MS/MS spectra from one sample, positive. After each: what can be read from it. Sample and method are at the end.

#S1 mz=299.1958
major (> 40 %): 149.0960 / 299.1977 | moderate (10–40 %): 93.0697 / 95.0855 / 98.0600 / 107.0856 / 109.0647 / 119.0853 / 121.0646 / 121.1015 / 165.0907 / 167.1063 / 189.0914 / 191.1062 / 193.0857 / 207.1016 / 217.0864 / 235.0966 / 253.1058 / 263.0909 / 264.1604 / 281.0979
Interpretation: Fragments with one fitting formula: 149.0960 C10H13O+, 121.0646 C8H9O+, 119.0853 C9H11+, 109.0647 C7H9O+, 107.0856 C8H11+, 98.0600 C5H8NO+, 95.0855 C7H11+, 93.0697 C7H9+. Retention time: 234 s.

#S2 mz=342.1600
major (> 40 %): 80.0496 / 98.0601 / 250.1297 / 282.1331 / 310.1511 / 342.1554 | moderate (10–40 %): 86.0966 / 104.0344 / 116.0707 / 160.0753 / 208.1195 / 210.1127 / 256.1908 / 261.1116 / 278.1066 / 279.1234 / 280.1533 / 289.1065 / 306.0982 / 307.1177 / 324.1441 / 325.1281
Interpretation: Likely metal adduct ion. Confidence 0.58. Retention time: 236 s.

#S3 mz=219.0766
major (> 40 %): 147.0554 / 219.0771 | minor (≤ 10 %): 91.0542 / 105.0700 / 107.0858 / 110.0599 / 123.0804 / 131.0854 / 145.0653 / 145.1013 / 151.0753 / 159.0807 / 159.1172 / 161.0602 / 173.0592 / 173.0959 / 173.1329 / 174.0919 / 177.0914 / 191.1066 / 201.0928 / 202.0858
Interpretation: [M+H]+ of C11H10N2O3; a weak lead is O=C(O)CCn1cnc2ccccc2c1=O or something close to it. Confidence 0.53. Retention time: 252 s.
Annotated peaks: 105.0700: C8H9+ | 110.0599: C6H8NO+ | 131.0854: C10H11+ | 145.0653: C10H9O+ | 147.0554: C8H7N2O+ | 219.0771: C11H11N2O3+ (precursor)
Candidates for C11H10N2O3 [M+H]+, with the chance of each: O=C(O)CCn1cnc2ccccc2c1=O (0.14) | 2-(4-oxoquinazolin-3(4H)-yl)propanoic acid, CC(C(=O)O)n1cnc2ccccc2c1=O (0.03) | not listed (0.83)

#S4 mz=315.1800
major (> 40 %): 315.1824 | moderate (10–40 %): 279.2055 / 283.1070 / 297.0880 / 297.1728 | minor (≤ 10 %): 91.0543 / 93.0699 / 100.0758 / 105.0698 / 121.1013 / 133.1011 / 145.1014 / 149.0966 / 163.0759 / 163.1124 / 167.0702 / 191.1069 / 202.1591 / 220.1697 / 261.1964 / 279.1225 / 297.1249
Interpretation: Fragments with one fitting formula: 163.1124 C11H15O+, 149.0966 C10H13O+, 105.0698 C8H9+, 100.0758 C5H10NO+, 93.0699 C7H9+, 91.0543 C7H7+. Retention time: 255 s.

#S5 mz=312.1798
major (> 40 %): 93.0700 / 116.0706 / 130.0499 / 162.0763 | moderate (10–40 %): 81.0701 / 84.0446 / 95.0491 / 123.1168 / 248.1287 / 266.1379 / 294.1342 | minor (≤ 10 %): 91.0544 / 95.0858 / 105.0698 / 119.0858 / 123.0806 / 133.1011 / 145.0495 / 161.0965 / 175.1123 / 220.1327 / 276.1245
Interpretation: Formula candidates: C16H26NO5+ (87% of fragment height). Neutral losses: C2H6O to 266.1379. Fragments with one fitting formula: 162.0763 C6H12NO4+, 145.0495 C6H9O4+, 130.0499 C5H8NO3+, 123.1168 C9H15+, 123.0806 C8H11O+, 119.0858 C9H11+, 116.0706 C5H10NO2+, 105.0698 C8H9+, 95.0858 C7H11+, 95.0491 C6H7O+, 93.0700 C7H9+, 91.0544 C7H7+, 84.0446 C4H6NO+, 81.0701 C6H9+. Retention time: 256 s.

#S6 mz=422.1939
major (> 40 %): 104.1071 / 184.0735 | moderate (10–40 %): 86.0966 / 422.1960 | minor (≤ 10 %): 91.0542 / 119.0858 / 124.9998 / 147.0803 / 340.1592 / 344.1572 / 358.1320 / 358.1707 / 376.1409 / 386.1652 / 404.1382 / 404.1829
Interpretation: Formula candidates: C18H33NO8P+ (78% of fragment height); C23H29NNaO5+ (78% of fragment height). Top candidate: [M+H]+ of C18H32NO8P. Under C18H33NO8P+: assigned ions: 404.1829 C18H31NO7P+, 184.0735 C5H15NO4P+, 124.9998 C2H6O4P+, 104.1071 C5H14NO+, 86.0966 C5H12N+. Retention time: 258 s.

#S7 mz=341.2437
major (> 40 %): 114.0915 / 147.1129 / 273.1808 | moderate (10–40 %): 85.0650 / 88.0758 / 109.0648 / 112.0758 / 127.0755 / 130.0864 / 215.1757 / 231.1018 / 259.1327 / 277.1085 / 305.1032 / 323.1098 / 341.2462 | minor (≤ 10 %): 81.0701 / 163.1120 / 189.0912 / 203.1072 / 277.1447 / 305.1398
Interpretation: Tentative composition C18H33N2O4+. Confidence 0.67. Retention time: 258 s.
Annotated peaks: 81.0701: C6H9+ | 85.0650: C5H9O+ | 88.0758: C4H10NO+ | 109.0648: C7H9O+ | 112.0758: C6H10NO+ | 114.0915: C6H12NO+ | 127.0755: C7H11O2+ | 130.0864: C6H12NO2+ | 147.1129: C6H15N2O2+ | 163.1120: C11H15O+ | 215.1757: C11H23N2O2+ | 273.1808: C13H25N2O4+ | 341.2462: C18H33N2O4+ (precursor)

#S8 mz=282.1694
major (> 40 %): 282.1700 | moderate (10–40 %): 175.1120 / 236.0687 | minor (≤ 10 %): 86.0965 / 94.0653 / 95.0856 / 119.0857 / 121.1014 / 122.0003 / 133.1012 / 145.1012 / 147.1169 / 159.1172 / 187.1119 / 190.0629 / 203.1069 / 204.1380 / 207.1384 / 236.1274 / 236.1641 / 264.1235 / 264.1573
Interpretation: Tentative composition C15H24NO4+. A better scan would help confirm this. Confidence 0.72. Retention time: 260 s.
Annotated peaks: 86.0965: C5H12N+ | 94.0653: C6H8N+ | 95.0856: C7H11+ | 119.0857: C9H11+ | 147.1169: C11H15+ | 159.1172: C12H15+ | 175.1120: C12H15O+ | 187.1119: C13H15O+ | 203.1069: C13H15O2+ | 204.1380: C13H18NO+ | 207.1384: C13H19O2+ | 236.1274: C13H18NO3+ | 236.1641: C14H22NO2+ | 282.1700: C15H24NO4+ (precursor)

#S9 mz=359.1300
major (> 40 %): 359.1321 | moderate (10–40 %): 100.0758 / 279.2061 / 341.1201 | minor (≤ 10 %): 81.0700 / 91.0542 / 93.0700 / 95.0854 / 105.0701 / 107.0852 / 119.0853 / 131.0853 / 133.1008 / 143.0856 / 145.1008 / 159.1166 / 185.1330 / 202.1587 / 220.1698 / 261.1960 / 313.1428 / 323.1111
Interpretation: Neutral losses: H2O to 341.1201. Fragments with one fitting formula: 159.1166 C12H15+, 143.0856 C11H11+, 131.0853 C10H11+, 119.0853 C9H11+, 107.0852 C8H11+, 105.0701 C8H9+, 100.0758 C5H10NO+, 95.0854 C7H11+, 93.0700 C7H9+, 91.0542 C7H7+, 81.0700 C6H9+. Retention time: 260 s.

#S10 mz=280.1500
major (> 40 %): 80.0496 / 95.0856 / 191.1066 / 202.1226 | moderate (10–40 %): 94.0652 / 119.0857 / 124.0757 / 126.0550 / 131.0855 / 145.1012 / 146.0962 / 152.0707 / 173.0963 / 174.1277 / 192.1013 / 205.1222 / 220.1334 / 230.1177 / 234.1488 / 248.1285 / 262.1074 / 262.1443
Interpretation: Fragments with one fitting formula: 126.0550 C6H8NO2+, 124.0757 C7H10NO+, 80.0496 C5H6N+. Retention time: 261 s.

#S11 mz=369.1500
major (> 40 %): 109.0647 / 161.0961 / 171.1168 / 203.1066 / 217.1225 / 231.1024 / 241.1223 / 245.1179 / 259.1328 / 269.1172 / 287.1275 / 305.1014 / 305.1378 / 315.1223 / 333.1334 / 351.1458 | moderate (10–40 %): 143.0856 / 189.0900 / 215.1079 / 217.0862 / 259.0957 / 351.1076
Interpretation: Probably not a sample metabolite as such: calcium adduct ion, CaC13H31NO6S+. Confidence 0.67. Retention time: 262 s.

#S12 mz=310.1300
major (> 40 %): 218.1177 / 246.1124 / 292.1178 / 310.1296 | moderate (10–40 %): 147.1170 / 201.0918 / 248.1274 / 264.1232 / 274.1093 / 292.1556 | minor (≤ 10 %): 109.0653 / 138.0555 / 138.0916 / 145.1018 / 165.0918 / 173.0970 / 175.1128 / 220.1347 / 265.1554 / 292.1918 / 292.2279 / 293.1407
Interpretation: Ion C15H20NO6+, likely [M+H]+ of C15H19NO6; structure open. Confidence 0.87. Retention time: 265 s.
Annotated peaks: 109.0653: C7H9O+ | 138.0555: C7H8NO2+ | 138.0916: C8H12NO+ | 147.1170: C11H15+ | 165.0918: C10H13O2+ | 173.0970: C12H13O+ | 175.1128: C12H15O+ | 201.0918: C13H13O2+ | 218.1177: C13H16NO2+ | 246.1124: C14H16NO3+ | 248.1274: C14H18NO3+ | 264.1232: C14H18NO4+ | 292.1178: C15H18NO5+ | 310.1296: C15H20NO6+ (precursor)

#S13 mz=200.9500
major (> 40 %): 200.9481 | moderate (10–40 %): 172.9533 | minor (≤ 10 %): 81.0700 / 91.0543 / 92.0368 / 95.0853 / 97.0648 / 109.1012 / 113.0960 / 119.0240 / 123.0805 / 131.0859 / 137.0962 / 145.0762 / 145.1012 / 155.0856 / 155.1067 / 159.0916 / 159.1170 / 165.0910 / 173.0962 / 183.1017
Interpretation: Unknown. Retention time: 268 s.

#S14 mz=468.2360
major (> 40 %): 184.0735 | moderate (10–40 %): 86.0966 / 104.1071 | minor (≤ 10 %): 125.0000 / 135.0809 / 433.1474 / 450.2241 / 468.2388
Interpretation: Tentatively the lipid LPC 12:2;O2 (C20H38NO9P, [M+H]+). Confidence 0.76. Retention time: 271 s.
Annotated peaks: 86.0966: C5H12N+ | 104.1071: C5H14NO+ | 125.0000: C2H6O4P+ | 184.0735: C5H15NO4P+ | 468.2388: C20H39NO9P+ (precursor)

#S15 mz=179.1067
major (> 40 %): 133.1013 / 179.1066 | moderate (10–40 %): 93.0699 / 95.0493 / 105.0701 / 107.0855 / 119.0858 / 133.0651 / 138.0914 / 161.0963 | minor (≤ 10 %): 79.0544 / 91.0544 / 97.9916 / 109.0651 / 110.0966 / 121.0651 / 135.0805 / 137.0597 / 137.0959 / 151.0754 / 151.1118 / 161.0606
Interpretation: Ion C11H15O2+, likely [M+H]+ of C11H14O2; structure open. Confidence 0.77. Retention time: 272 s.
Annotated peaks: 79.0544: C6H7+ | 91.0544: C7H7+ | 93.0699: C7H9+ | 95.0493: C6H7O+ | 105.0701: C8H9+ | 107.0855: C8H11+ | 109.0651: C7H9O+ | 119.0858: C9H11+ | 121.0651: C8H9O+ | 133.0651: C9H9O+ | 135.0805: C9H11O+ | 137.0597: C8H9O2+ | 137.0959: C9H13O+ | 151.0754: C9H11O2+ | 151.1118: C10H15O+ | 161.0963: C11H13O+ | 179.1066: C11H15O2+ (precursor)
Candidates, with the chance of each: Loliolide, CC1(C)CC(O)CC2(C)OC(=O)C=C12 as [M+H-H2O]+ (0.19) | 4a,7-dimethyl-6,8a-dihydro-5H-chromen-2-one, CC1=CC2OC(=O)C=CC2(C)CC1 as [M+H]+ (0.04) | not listed (0.77)

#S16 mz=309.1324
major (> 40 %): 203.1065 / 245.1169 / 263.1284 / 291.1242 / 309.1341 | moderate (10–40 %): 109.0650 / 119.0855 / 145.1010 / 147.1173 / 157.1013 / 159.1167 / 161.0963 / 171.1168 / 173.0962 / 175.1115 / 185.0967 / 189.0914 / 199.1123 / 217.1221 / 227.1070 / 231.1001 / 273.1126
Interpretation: Ion C16H21O6+, likely [M+H]+ of C16H20O6; structure open. Confidence 0.94. Retention time: 275 s.
Annotated peaks: 109.0650: C7H9O+ | 119.0855: C9H11+ | 147.1173: C11H15+ | 157.1013: C12H13+ | 159.1167: C12H15+ | 161.0963: C11H13O+ | 171.1168: C13H15+ | 173.0962: C12H13O+ | 175.1115: C12H15O+ | 185.0967: C13H13O+ | 189.0914: C12H13O2+ | 199.1123: C14H15O+ | 203.1065: C13H15O2+ | 217.1221: C14H17O2+ | 227.1070: C15H15O2+ | 245.1169: C15H17O3+ | 263.1284: C15H19O4+ | 273.1126: C16H17O4+ | 309.1341: C16H21O6+ (precursor)

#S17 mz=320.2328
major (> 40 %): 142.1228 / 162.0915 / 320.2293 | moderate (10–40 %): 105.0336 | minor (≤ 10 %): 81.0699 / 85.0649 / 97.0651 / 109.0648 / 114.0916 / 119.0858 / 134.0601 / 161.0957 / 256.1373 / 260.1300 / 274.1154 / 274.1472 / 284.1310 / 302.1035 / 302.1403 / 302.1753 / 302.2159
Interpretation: Formula candidates: C18H30N3O2+ (70% of fragment height). Under C18H30N3O2+: fragment formulas: 162.0915 C10H12NO+, 142.1228 C8H16NO+, 105.0336 C7H5O+. Retention time: 277 s.

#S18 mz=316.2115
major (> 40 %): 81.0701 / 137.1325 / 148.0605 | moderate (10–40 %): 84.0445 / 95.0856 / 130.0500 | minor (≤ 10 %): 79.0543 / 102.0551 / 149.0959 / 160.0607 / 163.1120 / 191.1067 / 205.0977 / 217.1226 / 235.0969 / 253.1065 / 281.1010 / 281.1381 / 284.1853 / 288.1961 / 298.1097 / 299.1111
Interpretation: Ion C16H30NO5+, likely [M+H]+ of C16H29NO5; structure open. Likely class: Carboxylic acids and derivatives. Confidence 0.79. Retention time: 278 s.
Annotated peaks: 81.0701: C6H9+ | 84.0445: C4H6NO+ | 95.0856: C7H11+ | 102.0551: C4H8NO2+ | 130.0500: C5H8NO3+ | 137.1325: C10H17+ | 148.0605: C5H10NO4+ | 284.1853: C15H26NO4+
Candidates for C16H29NO5 [M+H]+, with the chance of each: COC(C)(C)CCCC(C)=CCNC(CCC(=O)O)C(=O)O (in silico) (0.15) | not listed (0.85)

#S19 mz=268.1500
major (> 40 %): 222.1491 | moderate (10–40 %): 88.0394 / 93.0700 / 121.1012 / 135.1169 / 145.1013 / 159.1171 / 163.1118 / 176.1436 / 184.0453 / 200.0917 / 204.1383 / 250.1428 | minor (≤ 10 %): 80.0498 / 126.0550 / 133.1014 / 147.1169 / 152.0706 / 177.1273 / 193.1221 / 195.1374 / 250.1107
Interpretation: Fragments with one fitting formula: 159.1171 C12H15+, 88.0394 C3H6NO2+, 80.0498 C5H6N+. Retention time: 280 s.

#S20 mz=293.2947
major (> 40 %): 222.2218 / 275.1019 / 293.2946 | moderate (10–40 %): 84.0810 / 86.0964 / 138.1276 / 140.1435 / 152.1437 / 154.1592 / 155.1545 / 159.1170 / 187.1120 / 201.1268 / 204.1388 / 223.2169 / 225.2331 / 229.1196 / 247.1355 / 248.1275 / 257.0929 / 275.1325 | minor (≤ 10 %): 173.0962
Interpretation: Tentative composition C19H37N2+. Confidence 0.83. Retention time: 284 s.
Annotated peaks: 84.0810: C5H10N+ | 86.0964: C5H12N+ | 138.1276: C9H16N+ | 140.1435: C9H18N+ | 152.1437: C10H18N+ | 154.1592: C10H20N+ | 155.1545: C9H19N2+ | 159.1170: C12H15+ | 222.2218: C15H28N+ | 223.2169: C14H27N2+ | 225.2331: C14H29N2+ | 293.2946: C19H37N2+ (precursor)

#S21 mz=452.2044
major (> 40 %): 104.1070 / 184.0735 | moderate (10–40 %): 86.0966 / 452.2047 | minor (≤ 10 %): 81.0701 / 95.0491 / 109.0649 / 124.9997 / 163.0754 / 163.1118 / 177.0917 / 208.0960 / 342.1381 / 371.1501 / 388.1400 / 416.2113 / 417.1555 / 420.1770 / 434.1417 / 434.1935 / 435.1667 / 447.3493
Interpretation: Tentative composition C19H35NO9P+. Likely class: Glycerophospholipids. Confidence 0.60. Retention time: 285 s.
Annotated peaks: 86.0966: C5H12N+ | 104.1070: C5H14NO+ | 124.9997: C2H6O4P+ | 184.0735: C5H15NO4P+ | 434.1935: C19H33NO8P+ | 452.2047: C19H35NO9P+ (precursor)

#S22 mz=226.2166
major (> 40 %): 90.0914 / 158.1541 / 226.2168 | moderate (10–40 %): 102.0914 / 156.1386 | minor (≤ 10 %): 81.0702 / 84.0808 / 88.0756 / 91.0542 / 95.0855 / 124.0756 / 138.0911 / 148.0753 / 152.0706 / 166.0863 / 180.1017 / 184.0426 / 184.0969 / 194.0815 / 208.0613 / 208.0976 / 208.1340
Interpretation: Ion C14H28NO+, likely [M+H]+ of C14H27NO; structure open. Confidence 0.70. Retention time: 287 s.
Annotated peaks: 84.0808: C5H10N+ | 90.0914: C4H12NO+ | 91.0542: C7H7+ | 102.0914: C5H12NO+ | 156.1386: C9H18NO+ | 158.1541: C9H20NO+ | 226.2168: C14H28NO+ (precursor)

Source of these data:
Source given for the study: environmental samples
Acquired on: Q Exactive
Sample metadata: method: C18 reverse phase, positive ESI, Q Exactive; latitude and longitude as deposited: 34.85 N, 121.58 W; material: seawater dissolved organic matter; extract: PPL solid-phase extraction, methanol elution
Project: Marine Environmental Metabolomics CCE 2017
